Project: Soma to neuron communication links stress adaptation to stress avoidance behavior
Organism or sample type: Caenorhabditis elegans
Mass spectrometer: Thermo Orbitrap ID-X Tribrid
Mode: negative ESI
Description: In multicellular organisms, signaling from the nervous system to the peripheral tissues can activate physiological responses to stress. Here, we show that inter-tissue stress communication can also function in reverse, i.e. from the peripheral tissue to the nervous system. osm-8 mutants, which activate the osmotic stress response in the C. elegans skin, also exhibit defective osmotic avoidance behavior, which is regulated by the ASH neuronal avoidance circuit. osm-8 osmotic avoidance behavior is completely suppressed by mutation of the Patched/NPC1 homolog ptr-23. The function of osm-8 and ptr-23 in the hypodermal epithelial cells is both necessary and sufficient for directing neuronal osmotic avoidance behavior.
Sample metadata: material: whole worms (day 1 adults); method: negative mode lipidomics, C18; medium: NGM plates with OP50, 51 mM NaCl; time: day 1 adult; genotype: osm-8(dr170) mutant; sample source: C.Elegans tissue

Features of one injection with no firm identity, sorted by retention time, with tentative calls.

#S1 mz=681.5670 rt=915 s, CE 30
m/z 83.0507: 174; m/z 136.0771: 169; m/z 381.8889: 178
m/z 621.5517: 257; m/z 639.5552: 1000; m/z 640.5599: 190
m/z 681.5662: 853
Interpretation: Tentative formulas, best first: C41H77O7-, score 0.67. If C41H77O7-: peaks explained: 639.5552 C39H75O6-, 83.0507 C5H7O-. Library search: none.

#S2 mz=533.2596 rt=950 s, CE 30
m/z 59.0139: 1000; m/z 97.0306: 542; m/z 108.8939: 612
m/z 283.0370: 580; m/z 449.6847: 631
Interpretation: Best ion formula, uncertain: C25H41O12-. Another ion of the same compound would help confirm this. Much of the strong signal is not assigned to this ion. The spectrum may be mixed.

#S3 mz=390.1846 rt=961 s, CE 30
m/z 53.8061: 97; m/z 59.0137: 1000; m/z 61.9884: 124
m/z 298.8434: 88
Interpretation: Composition C18H29O9-; not identified further. The selected precursor is its M+1 isotope peak. Estimated probability 0.95. The spectrum may be mixed.

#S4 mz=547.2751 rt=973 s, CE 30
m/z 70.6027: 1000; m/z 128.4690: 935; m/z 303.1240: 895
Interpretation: Best ion formula, uncertain: C26H43O12-. Another ion of the same compound would help confirm this. Much of the strong signal is not assigned to this ion. The spectrum may be mixed.

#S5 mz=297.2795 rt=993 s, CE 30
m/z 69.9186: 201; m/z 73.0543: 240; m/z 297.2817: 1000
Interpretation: Best ion formula, uncertain: C19H37O2-. Possibly formed in the source. The spectrum may be mixed.

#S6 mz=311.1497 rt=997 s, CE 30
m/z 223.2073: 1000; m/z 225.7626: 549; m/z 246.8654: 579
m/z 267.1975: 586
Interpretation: Best ion formula, uncertain: C16H23O6-. Another ion of the same compound would help confirm this. The spectrum may be mixed.

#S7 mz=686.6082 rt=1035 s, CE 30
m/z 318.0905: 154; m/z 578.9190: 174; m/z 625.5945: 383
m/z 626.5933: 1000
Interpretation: Likely inorganic or metal-containing ion. Estimated probability 0.65. The spectrum may be mixed.

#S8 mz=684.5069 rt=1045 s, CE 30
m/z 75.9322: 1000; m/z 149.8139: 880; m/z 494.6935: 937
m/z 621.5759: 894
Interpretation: Likely inorganic or metal-containing ion. Estimated probability 0.65. The spectrum may be mixed.

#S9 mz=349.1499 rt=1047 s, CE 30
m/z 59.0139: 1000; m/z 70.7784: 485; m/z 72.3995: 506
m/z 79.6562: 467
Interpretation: Composition C15H25O9-; not identified further. Another ion of the same compound would help confirm this. Much of the strong signal is not assigned to this ion. The spectrum may be mixed.

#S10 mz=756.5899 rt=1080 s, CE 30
m/z 136.5089: 65; m/z 151.6827: 63; m/z 295.2641: 1000 (C19H35O2-)
m/z 309.2830: 105; m/z 756.5887: 75 (C43H83NO7P- (precursor))
Interpretation: C43H83NO7P-; most likely C43H84NO7P as [M-H]-. No structure assigned. Class: Glycerophospholipids. This scan alone may not settle the call. Estimated probability 0.91.

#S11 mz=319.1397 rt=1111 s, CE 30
m/z 59.0138: 1000 (C2H3O2-); m/z 138.1280: 221; m/z 184.9346: 204
m/z 211.8317: 214
Interpretation: Best ion formula, uncertain: C14H23O8-. Estimated probability 0.72. The spectrum may be mixed.

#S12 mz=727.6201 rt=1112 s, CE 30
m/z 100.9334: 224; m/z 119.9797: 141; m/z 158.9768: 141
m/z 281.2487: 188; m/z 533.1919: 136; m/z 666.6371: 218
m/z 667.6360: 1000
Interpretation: Tentative formulas, best first: C42H83N2O7-, score 0.16. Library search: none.

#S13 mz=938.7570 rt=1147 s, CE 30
m/z 203.0195: 202; m/z 253.2179: 1000 (C16H29O2-); m/z 469.9914: 223
m/z 799.1165: 253; m/z 938.7604: 572 (C55H105NO8P- (precursor))
Interpretation: Best ion formula, uncertain: C55H105NO8P-. Class: Glycerophospholipids. Estimated probability 0.85.

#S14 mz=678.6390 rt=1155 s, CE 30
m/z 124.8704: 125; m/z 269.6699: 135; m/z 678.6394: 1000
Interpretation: Composition C43H84NO4-; not identified further. This scan alone may not settle the call.

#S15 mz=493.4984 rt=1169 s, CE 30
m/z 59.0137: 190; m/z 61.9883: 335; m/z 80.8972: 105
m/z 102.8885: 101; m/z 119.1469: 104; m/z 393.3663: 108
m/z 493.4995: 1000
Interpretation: Best ion formula, uncertain: C33H65O2-. This scan alone may not settle the call. The spectrum may be mixed.

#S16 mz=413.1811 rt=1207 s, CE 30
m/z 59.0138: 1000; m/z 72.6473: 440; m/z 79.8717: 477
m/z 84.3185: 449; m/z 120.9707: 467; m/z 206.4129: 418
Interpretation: Best ion formula, uncertain: C20H29O9-. Much of the strong signal is not assigned to this ion. The spectrum may be mixed.

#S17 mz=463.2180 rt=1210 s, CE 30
m/z 59.0139: 922 (C2H3O2-); m/z 61.9884: 420; m/z 79.0916: 213
m/z 283.2650: 1000; m/z 403.3104: 353
Interpretation: Best ion formula, uncertain: C21H35O11-. Another ion of the same compound would help confirm this. Estimated probability 0.86. The spectrum may be mixed.

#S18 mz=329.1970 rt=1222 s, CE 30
m/z 59.0139: 1000 (C2H3O2-); m/z 87.0090: 337 (C3H3O3-); m/z 186.8731: 292
Interpretation: Best ion formula, uncertain: C17H29O6-. This scan alone may not settle the call. Estimated probability 0.88. The spectrum may be mixed.

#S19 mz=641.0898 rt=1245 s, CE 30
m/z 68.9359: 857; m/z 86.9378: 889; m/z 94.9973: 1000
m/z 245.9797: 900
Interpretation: Likely inorganic or metal-containing ion. Estimated probability 0.65.

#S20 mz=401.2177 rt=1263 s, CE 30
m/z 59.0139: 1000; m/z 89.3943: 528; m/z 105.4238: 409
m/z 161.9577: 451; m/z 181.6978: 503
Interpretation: Best ion formula, uncertain: C20H33O8-. This scan alone may not settle the call. Much of the strong signal is not assigned to this ion.

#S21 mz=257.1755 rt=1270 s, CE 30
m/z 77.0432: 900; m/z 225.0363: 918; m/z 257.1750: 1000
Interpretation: Best ion formula, uncertain: C14H25O4-. Another ion of the same compound would help confirm this. The spectrum may be mixed.

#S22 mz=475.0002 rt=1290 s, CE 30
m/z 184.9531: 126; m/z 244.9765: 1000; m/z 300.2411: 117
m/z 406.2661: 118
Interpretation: Likely inorganic or metal-containing ion. Estimated probability 0.65. The spectrum may be mixed.

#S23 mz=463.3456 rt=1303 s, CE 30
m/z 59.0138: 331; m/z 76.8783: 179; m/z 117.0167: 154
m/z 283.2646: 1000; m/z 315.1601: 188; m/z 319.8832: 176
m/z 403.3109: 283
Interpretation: Tentative formulas, best first: C25H51O5S-, score 0.26. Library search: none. The spectrum may be mixed.

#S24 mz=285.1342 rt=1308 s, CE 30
m/z 59.0138: 754 (C2H3O2-); m/z 121.0292: 1000 (C7H5O2-); m/z 203.0328: 309
Interpretation: Best ion formula, uncertain: C14H21O6-. Estimated probability 0.55. The spectrum may be mixed.

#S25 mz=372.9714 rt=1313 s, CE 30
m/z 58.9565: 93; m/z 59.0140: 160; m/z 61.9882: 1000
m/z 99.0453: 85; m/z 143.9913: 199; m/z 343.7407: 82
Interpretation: Formula: undetermined. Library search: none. The spectrum may be mixed.

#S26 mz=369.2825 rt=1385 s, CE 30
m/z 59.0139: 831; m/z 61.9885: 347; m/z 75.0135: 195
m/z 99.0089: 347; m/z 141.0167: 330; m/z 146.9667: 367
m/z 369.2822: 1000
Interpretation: Formula: undetermined. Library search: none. The spectrum may be mixed.

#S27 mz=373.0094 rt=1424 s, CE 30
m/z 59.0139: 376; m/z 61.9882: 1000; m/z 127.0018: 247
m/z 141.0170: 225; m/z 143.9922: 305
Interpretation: Tentative formulas, best first: C11H9N4O9S-, score 0.12. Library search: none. The spectrum may be mixed.

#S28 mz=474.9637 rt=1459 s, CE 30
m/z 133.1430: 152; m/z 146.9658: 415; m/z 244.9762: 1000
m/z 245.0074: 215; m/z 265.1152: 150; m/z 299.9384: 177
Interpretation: Likely inorganic or metal-containing ion. Estimated probability 0.65. The spectrum may be mixed.

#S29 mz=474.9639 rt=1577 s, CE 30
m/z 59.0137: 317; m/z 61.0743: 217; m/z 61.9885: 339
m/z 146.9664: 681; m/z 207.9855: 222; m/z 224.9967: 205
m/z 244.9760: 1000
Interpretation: Likely inorganic or metal-containing ion. Estimated probability 0.80. The spectrum may be mixed.

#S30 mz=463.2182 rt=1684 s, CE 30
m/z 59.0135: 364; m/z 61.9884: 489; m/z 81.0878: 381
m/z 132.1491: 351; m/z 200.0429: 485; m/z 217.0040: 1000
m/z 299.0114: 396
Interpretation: Best ion formula, uncertain: C21H35O11-. Another ion of the same compound would help confirm this. Much of the strong signal is not assigned to this ion. The spectrum may be mixed.

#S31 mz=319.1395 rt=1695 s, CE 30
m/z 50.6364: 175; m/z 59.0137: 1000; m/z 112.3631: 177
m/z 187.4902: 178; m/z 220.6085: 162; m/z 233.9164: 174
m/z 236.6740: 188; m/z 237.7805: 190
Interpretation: Composition C14H23O8-; not identified further. Much of the strong signal is not assigned to this ion. The spectrum may be mixed.

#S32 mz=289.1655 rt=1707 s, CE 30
m/z 57.0347: 178 (C3H5O-); m/z 59.0140: 1000 (C2H3O2-); m/z 113.0236: 189 (C5H5O3-)
Interpretation: C14H25O6-; most likely C14H26O6 as [M-H]-. No structure assigned. Estimated probability 0.81. The spectrum may be mixed.

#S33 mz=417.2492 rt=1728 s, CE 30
m/z 59.0138: 1000 (C2H3O2-); m/z 100.9340: 221; m/z 310.0518: 209
m/z 373.3910: 308
Interpretation: Best ion formula, uncertain: C21H37O8-. Another ion of the same compound would help confirm this. Estimated probability 0.58. The spectrum may be mixed.

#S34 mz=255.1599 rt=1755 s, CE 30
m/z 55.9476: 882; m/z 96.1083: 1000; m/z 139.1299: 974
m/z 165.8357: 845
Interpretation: Best ion formula, uncertain: C14H23O4-. Another ion of the same compound would help confirm this. The spectrum may be mixed.
